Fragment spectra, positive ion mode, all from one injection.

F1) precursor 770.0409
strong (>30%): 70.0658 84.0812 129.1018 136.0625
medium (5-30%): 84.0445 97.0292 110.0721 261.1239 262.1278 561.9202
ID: Small ions: 97.0292 C5H5O2+, 84.0812 C5H10N+, 84.0445 C4H6NO+, 70.0658 C4H8N+. Formula: undetermined. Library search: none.

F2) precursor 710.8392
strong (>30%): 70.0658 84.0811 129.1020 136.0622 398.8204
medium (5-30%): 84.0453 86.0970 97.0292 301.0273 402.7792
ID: Small ions: 97.0292 C5H5O2+, 86.0970 C5H12N+, 84.0811 C5H10N+, 70.0658 C4H8N+. Formula: undetermined. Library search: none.

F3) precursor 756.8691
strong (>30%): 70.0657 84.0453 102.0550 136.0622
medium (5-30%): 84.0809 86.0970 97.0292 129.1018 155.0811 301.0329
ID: Small ions: 102.0550 C4H8NO2+, 97.0292 C5H5O2+, 86.0970 C5H12N+, 84.0809 C5H10N+, 70.0657 C4H8N+. Formula: undetermined. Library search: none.

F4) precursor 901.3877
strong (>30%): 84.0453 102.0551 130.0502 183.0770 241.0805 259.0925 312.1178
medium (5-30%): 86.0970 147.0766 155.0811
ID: Small ions: 147.0766 C5H11N2O3+, 130.0502 C5H8NO3+, 102.0551 C4H8NO2+, 86.0970 C5H12N+, 84.0453 C4H6NO+. Formula: undetermined. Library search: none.

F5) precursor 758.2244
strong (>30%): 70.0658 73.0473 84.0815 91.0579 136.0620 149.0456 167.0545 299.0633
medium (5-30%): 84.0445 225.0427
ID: Small ions: 136.0620 C5H6N5+, 84.0815 C5H10N+, 84.0445 C4H6NO+, 70.0658 C4H8N+. Formula: undetermined. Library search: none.

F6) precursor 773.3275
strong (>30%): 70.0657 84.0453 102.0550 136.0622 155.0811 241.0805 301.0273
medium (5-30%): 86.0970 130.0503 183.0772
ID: Small ions: 130.0503 C5H8NO3+, 102.0550 C4H8NO2+, 86.0970 C5H12N+, 70.0657 C4H8N+. Formula: undetermined. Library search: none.

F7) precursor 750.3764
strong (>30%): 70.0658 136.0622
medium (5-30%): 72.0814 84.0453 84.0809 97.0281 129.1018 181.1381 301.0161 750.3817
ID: Small ions: 84.0809 C5H10N+, 72.0814 C4H10N+, 70.0658 C4H8N+. Formula: undetermined. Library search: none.

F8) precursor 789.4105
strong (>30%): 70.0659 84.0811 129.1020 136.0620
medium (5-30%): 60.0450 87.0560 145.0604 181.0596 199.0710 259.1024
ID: Small ions: 145.0604 C5H9N2O3+, 136.0620 C5H6N5+, 84.0811 C5H10N+, 70.0659 C4H8N+, 60.0450 C2H6NO+. Formula: undetermined. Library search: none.

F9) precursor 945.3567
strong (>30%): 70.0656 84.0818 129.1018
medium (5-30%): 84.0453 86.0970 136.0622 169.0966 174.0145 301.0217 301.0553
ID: Small ions: 86.0970 C5H12N+, 70.0656 C4H8N+. Formula: undetermined. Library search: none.

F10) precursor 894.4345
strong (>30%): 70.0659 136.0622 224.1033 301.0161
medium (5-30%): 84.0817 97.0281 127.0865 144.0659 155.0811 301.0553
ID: Small ions: 144.0659 C6H10NO3+, 70.0659 C4H8N+. Formula: undetermined. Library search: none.

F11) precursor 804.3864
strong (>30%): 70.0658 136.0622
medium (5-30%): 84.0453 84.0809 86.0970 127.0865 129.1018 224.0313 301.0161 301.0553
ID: Small ions: 86.0970 C5H12N+, 84.0809 C5H10N+, 70.0658 C4H8N+. Formula: undetermined. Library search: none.

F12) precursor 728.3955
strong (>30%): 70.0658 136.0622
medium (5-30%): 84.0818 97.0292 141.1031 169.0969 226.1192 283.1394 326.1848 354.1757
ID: Small ions: 97.0292 C5H5O2+, 70.0658 C4H8N+. Formula: undetermined. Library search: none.

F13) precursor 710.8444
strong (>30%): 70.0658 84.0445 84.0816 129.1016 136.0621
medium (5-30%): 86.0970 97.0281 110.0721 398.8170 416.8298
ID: Small ions: 86.0970 C5H12N+, 84.0816 C5H10N+, 84.0445 C4H6NO+, 70.0658 C4H8N+. Formula: undetermined. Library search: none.

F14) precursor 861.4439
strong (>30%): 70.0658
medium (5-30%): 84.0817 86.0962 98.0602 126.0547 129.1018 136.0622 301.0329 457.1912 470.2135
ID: Small ions: 98.0602 C5H8NO+, 86.0962 C5H12N+, 70.0658 C4H8N+. Formula: undetermined. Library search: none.

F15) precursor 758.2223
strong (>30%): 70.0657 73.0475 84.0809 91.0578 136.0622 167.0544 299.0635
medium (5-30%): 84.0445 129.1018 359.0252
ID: Small ions: 84.0809 C5H10N+, 84.0445 C4H6NO+, 70.0657 C4H8N+. Formula: undetermined. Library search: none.

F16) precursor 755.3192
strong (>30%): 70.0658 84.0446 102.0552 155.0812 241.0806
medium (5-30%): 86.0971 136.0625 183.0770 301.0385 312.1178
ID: Small ions: 102.0552 C4H8NO2+, 86.0971 C5H12N+, 84.0446 C4H6NO+, 70.0658 C4H8N+. Formula: undetermined. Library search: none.

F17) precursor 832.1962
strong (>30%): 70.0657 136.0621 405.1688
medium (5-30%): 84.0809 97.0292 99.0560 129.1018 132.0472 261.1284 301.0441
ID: Small ions: 136.0621 C5H6N5+, 99.0560 C4H7N2O+, 97.0292 C5H5O2+, 84.0809 C5H10N+, 70.0657 C4H8N+. Formula: undetermined. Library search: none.

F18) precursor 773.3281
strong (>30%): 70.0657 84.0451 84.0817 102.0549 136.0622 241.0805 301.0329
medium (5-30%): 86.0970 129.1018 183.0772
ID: Small ions: 102.0549 C4H8NO2+, 86.0970 C5H12N+, 84.0451 C4H6NO+, 70.0657 C4H8N+. Formula: undetermined. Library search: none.

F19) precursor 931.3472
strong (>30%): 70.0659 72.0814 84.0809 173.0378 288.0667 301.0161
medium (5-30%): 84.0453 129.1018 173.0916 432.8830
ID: Small ions: 173.0916 C7H13N2O3+, 84.0809 C5H10N+, 72.0814 C4H10N+, 70.0659 C4H8N+. Formula: undetermined. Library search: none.

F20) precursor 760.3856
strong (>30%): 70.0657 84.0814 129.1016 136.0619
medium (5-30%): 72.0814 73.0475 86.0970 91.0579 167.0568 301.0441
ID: Small ions: 136.0619 C5H6N5+, 86.0970 C5H12N+, 84.0814 C5H10N+, 72.0814 C4H10N+, 70.0657 C4H8N+. Formula: undetermined. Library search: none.

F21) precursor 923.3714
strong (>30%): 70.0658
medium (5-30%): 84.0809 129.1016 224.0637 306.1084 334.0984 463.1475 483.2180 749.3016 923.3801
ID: Small ions: 84.0809 C5H10N+, 70.0658 C4H8N+. Formula: undetermined. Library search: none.

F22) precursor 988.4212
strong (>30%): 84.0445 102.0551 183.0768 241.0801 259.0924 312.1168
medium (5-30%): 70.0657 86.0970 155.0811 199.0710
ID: Small ions: 102.0551 C4H8NO2+, 86.0970 C5H12N+, 84.0445 C4H6NO+, 70.0657 C4H8N+. Formula: undetermined. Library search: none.

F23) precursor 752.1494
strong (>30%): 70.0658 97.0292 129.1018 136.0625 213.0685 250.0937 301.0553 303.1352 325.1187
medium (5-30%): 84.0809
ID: Tentatively 3'-dephospho-acetyl-coenzyme A, CC(=O)SCCNC(=O)CCNC(=O)C(O)C(C)(C)COP(=O)(O)OP(=O)(O)OCC1OC(n2cnc3c(N)ncnc32)C(O)C1O (C23H37N7O14P2S, [M+Na]+). Another ion of the same compound would help confirm this. (p = 0.68).

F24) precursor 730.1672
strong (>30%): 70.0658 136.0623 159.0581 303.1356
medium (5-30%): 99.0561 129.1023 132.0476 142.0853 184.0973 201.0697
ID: Likely 3'-dephospho-acetyl-coenzyme A, CC(=O)SCCNC(=O)CCNC(=O)C(O)C(C)(C)COP(=O)(O)OP(=O)(O)OCC1OC(n2cnc3c(N)ncnc32)C(O)C1O (C23H37N7O14P2S, [M+H]+). (p = 0.72).
Candidates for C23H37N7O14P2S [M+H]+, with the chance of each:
3'-dephospho-acetyl-coenzyme A, CC(=O)SCCNC(=O)CCNC(=O)C(O)C(C)(C)COP(=O)(O)OP(=O)(O)OCC1OC(n2cnc3c(N)ncnc32)C(O)C1O (0.72)
other (0.28)

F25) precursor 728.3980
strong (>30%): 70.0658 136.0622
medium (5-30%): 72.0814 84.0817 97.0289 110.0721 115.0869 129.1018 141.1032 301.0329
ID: Small ions: 115.0869 C5H11N2O+, 97.0289 C5H5O2+, 72.0814 C4H10N+, 70.0658 C4H8N+. Formula: undetermined. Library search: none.

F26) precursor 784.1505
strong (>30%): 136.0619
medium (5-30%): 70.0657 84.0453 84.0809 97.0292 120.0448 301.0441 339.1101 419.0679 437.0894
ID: Small ions: 136.0619 C5H6N5+, 97.0292 C5H5O2+, 84.0809 C5H10N+, 70.0657 C4H8N+. Formula: undetermined. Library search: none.

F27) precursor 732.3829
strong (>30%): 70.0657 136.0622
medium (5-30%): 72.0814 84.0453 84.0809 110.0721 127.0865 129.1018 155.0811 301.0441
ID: Small ions: 84.0809 C5H10N+, 72.0814 C4H10N+, 70.0657 C4H8N+. Formula: undetermined. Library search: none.

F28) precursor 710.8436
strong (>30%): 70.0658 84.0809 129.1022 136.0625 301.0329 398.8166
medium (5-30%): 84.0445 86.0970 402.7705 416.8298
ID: Small ions: 86.0970 C5H12N+, 84.0809 C5H10N+, 84.0445 C4H6NO+, 70.0658 C4H8N+. Formula: undetermined. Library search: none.

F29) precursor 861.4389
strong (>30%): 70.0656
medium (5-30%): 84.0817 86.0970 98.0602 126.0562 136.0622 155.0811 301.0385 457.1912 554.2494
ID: Small ions: 98.0602 C5H8NO+, 86.0970 C5H12N+, 70.0656 C4H8N+. Formula: undetermined. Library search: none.

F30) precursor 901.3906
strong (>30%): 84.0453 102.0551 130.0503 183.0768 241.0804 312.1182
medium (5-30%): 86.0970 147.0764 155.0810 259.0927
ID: Small ions: 147.0764 C5H11N2O3+, 130.0503 C5H8NO3+, 102.0551 C4H8NO2+, 86.0970 C5H12N+. Formula: undetermined. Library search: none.

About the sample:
Organism listed for the study: Rattus norvegicus
Mass spectrometer: Thermo Q Exactive HF-X Orbitrap
Method: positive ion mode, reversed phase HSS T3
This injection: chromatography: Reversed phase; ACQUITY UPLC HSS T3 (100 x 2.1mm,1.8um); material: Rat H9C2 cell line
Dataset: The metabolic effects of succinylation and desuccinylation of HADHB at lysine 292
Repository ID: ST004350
